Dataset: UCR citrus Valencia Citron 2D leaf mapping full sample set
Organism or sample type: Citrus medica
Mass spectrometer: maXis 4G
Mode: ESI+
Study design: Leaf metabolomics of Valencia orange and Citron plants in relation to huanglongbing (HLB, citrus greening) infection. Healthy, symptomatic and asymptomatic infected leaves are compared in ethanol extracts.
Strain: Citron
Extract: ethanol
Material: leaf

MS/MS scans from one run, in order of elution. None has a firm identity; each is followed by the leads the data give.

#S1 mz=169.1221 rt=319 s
* 81.0702	14 (C6H9+ (C4H8O2 lost))
* 84.9507	4
* 123.1154	100 (C9H15+ (CH2O2 lost))
* 126.0460	9
* 127.0710	11
* 142.1373	12
* 151.0356	4
* 151.1067	19
* 153.0289	12
* 158.0258	12
* 163.0066	8
* 169.1218	28 (precursor)
Assignment: C10H17O2+; most likely C10H16O2 as [M+H]+. No structure assigned. This scan alone may not settle the call. (p = 0.93).
Candidates for C10H16O2 [M+H]+, with the chance of each: 0.35 Geranic acid, CC(C)=CCCC(C)=CC(=O)O; 0.10 CC1COC(=O)C2C(C)CCC12; 0.07 Chrysanthemic acid, CC(C)=CC1C(C(=O)O)C1(C)C; 0.03 2-tert-butyl-4-methyl-2,3-dihydropyran-6-one, CC1=CC(=O)OC(C(C)(C)C)C1; 0.03 6,6-dimethyl-3-propan-2-ylideneoxan-2-one, CC(C)=C1CCC(C)(C)OC1=O; 0.42 other

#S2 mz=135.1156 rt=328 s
* 79.0530	3 (C6H7+ (C4H8 lost))
* 93.0684	40 (C7H9+ (C3H6 lost))
* 106.0738	4
* 107.0841	24 (C8H11+ (C2H4 lost))
* 135.1160	100 (precursor)
Assignment: Ion formula C10H15+; adduct and structure open. This scan alone may not settle the call. (p = 0.93)

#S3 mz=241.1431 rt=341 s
* 91.0515	12
* 103.0503	12
* 107.0687	12 (C4H11O3+)
* 107.0862	36 (C8H11+)
* 109.1008	11 (C8H13+)
* 116.0653	13
* 117.0694	13 (C9H9+)
* 135.0808	79 (C9H11O+)
* 163.0754	100 (C10H11O2+ (C3H10O2 lost))
* 164.0776	11
* 167.1041	42
* 181.1230	77 (C11H17O2+ (C2H4O2 lost))
* 182.1272	14
* 189.0064	12
* 197.9389	12
* 209.1176	22 (C12H17O3+ (CH4O lost))
* 221.0866	13
* 241.1430	13 (precursor)
Assignment: C13H21O4+; most likely C13H20O4 as [M+H]+. No structure assigned. (p = 0.90)
